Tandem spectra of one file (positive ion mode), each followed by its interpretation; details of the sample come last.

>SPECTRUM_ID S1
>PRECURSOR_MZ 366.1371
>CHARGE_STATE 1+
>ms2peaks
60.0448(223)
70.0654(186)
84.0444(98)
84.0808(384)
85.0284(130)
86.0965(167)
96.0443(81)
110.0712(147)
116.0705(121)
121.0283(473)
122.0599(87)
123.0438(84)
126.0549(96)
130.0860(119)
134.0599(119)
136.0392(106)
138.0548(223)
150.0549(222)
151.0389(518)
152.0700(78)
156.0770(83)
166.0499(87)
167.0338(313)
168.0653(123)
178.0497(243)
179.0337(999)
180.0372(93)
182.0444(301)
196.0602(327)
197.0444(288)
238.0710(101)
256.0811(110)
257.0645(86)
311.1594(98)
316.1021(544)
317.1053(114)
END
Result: [M+H]+ of C14H23NO10; a weak lead is N-acetyl-9-O-acetyl-2-O-methyl-alpha-neuraminic acid, COC1(C(=O)O)CC(O)C(NC(C)=O)C(C(O)C(O)COC(C)=O)O1 or something close to it. Class: Organooxygen compounds. Estimated probability 0.51. Retention 0.4 min.
Structure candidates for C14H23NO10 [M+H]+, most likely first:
- N-acetyl-9-O-acetyl-2-O-methyl-alpha-neuraminic acid, COC1(C(=O)O)CC(O)C(NC(C)=O)C(C(O)C(O)COC(C)=O)O1 (35%)
- COC(COC(C)=O)C(O)C1OC(O)(C(=O)O)CC(O)C1NC(C)=O (7%)
- COC1(C(=O)O)CC(OC(C)=O)C(NC(C)=O)C(C(O)C(O)CO)O1 (5%)
- COC(CO)C(O)C1OC(O)(C(=O)O)CC(OC(C)=O)C1NC(C)=O (3%)
- none of these (50%)
Peak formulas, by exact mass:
- m/z 60.0448 C2H6NO+
- m/z 70.0654 C4H8N+
- m/z 84.0444 C4H6NO+
- m/z 84.0808 C5H10N+
- m/z 85.0284 C4H5O2+
- m/z 86.0965 C5H12N+
- m/z 96.0443 C5H6NO+
- m/z 116.0705 C5H10NO2+
- m/z 121.0283 C7H5O2+
- m/z 122.0599 C7H8NO+
- m/z 123.0438 C7H7O2+
- m/z 126.0549 C6H8NO2+
- m/z 130.0860 C6H12NO2+
- m/z 134.0599 C8H8NO+
- m/z 136.0392 C7H6NO2+
- m/z 138.0548 C7H8NO2+
- m/z 150.0549 C8H8NO2+
- m/z 151.0389 C8H7O3+
- m/z 152.0700 C8H10NO2+
- m/z 166.0499 C8H8NO3+
- m/z 167.0338 C8H7O4+
- m/z 168.0653 C8H10NO3+
- m/z 178.0497 C9H8NO3+
- m/z 179.0337 C9H7O4+
- m/z 182.0444 C8H8NO4+
- m/z 196.0602 C9H10NO4+
- m/z 197.0444 C9H9O5+
- m/z 238.0710 C11H12NO5+
- m/z 256.0811 C11H14NO6+
- m/z 257.0645 C11H13O7+
- m/z 316.1021 C13H18NO8+ (CH6O2 lost)

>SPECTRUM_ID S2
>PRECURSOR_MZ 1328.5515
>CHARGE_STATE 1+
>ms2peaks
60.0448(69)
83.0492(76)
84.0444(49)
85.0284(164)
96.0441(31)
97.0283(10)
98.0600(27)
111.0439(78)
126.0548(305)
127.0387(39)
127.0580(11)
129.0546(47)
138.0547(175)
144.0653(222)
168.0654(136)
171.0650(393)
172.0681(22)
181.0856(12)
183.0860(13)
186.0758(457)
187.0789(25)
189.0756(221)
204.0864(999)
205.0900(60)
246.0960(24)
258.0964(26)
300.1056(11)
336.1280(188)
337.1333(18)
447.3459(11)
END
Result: Small ions: 144.0653 C6H10NO3+, 85.0284 C4H5O2+, 60.0448 C2H6NO+. Retention 0.5 min.

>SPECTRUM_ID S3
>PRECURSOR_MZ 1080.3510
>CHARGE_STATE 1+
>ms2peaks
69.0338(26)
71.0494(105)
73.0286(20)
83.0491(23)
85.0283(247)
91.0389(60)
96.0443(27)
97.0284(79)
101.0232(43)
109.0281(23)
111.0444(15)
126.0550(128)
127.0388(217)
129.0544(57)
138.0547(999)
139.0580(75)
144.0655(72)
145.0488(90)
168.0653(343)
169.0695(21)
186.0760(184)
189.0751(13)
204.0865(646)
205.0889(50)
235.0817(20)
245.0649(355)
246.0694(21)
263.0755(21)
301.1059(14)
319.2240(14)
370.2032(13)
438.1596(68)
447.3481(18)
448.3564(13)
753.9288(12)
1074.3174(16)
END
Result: Small ions: 144.0655 C6H10NO3+, 91.0389 C3H7O3+, 85.0283 C4H5O2+. Retention 0.6 min.

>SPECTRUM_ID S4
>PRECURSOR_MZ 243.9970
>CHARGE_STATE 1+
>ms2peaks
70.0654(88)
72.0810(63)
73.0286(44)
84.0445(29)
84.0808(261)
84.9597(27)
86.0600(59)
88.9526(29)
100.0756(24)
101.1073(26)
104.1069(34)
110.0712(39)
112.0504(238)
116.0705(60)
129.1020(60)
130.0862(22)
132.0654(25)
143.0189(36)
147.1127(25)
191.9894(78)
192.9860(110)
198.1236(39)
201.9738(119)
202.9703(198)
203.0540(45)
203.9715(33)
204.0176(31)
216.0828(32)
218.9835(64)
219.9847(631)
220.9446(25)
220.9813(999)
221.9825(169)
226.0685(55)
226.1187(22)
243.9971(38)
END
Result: Likely iron adduct ion: FeC7H12N2O2S+. Estimated probability 0.58. Retention 0.3 min.

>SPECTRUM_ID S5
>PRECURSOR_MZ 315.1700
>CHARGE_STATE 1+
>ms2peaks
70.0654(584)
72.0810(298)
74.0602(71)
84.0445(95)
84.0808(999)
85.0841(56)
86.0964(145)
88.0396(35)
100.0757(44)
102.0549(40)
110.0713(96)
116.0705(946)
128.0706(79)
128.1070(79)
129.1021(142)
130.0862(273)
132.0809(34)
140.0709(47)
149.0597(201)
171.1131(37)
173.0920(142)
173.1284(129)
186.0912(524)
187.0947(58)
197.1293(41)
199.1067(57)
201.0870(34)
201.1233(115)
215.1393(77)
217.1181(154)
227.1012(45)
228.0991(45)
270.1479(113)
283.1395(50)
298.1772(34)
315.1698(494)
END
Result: Best ion formula, uncertain: C18H23N2O3+. The call may need more than this one scan. Estimated probability 0.62. Retention 0.5 min.
Peak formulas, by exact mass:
- m/z 70.0654 C4H8N+
- m/z 72.0810 C4H10N+
- m/z 74.0602 C3H8NO+
- m/z 84.0445 C4H6NO+
- m/z 84.0808 C5H10N+
- m/z 86.0964 C5H12N+
- m/z 100.0757 C5H10NO+
- m/z 102.0549 C4H8NO2+
- m/z 116.0705 C5H10NO2+
- m/z 128.0706 C6H10NO2+
- m/z 128.1070 C7H14NO+
- m/z 129.1021 C6H13N2O+
- m/z 130.0862 C6H12NO2+
- m/z 140.0709 C7H10NO2+
- m/z 149.0597 C9H9O2+
- m/z 173.0920 C7H13N2O3+
- m/z 173.1284 C8H17N2O2+
- m/z 186.0912 C12H12NO+
- m/z 197.1293 C10H17N2O2+
- m/z 199.1067 C9H15N2O3+
- m/z 201.1233 C9H17N2O3+
- m/z 215.1393 C10H19N2O3+
- m/z 270.1479 C17H20NO2+ (CH3NO lost)
- m/z 315.1698 precursor

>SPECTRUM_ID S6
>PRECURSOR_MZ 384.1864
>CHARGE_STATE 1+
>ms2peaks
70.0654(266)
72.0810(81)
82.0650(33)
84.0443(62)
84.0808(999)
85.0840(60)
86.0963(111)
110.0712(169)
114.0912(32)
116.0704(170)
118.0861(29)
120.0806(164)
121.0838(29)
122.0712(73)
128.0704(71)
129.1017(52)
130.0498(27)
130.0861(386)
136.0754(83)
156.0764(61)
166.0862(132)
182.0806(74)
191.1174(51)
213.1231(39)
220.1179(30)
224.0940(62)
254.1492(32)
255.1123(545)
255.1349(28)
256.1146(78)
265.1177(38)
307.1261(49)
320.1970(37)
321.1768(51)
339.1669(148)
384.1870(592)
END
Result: Precursor loses CH3NO to 339.1669. Small ions: 120.0806 C8H10N+, 116.0704 C5H10NO2+, 86.0963 C5H12N+, 84.0808 C5H10N+, 84.0443 C4H6NO+, 72.0810 C4H10N+, 70.0654 C4H8N+. Often a marker: 120.0806 (phenylalanine immonium), 84.0808 (lysine or pipecolate immonium), 70.0654 (proline immonium); isomers are possible. Retention 0.6 min.

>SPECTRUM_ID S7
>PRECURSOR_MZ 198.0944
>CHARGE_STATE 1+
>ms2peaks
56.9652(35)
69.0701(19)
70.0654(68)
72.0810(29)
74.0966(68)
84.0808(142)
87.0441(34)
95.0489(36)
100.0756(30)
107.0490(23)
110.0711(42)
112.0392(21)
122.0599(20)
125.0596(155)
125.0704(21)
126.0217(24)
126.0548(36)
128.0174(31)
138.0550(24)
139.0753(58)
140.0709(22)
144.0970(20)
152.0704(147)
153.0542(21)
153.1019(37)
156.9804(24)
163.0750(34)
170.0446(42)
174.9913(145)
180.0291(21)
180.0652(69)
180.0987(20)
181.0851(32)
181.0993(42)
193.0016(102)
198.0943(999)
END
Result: Small ions: 84.0808 C5H10N+, 74.0966 C4H12N+, 72.0810 C4H10N+, 70.0654 C4H8N+, 69.0701 C5H9+. Often a marker: 84.0808 (lysine or pipecolate immonium), 70.0654 (proline immonium); isomers are possible. Retention 0.4 min.

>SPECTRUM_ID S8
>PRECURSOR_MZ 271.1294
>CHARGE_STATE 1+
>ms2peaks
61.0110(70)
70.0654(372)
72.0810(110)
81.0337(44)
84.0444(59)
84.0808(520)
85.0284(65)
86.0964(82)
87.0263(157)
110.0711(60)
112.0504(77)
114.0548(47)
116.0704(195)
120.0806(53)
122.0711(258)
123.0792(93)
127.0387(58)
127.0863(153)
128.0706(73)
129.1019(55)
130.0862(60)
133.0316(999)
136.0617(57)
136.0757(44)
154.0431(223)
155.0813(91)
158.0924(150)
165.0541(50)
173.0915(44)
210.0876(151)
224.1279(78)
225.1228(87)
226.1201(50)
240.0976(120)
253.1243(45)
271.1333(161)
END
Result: Best ion formula, uncertain: C12H19N2O5+. Another ion of the same compound would help confirm this. Retention 0.5 min.

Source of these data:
Organism: Mus musculus
Instrument: Q Exactive
Sample metadata: material: feces; method: C18 UHPLC, Q Exactive, positive mode; strain: C57BL/6N
Project: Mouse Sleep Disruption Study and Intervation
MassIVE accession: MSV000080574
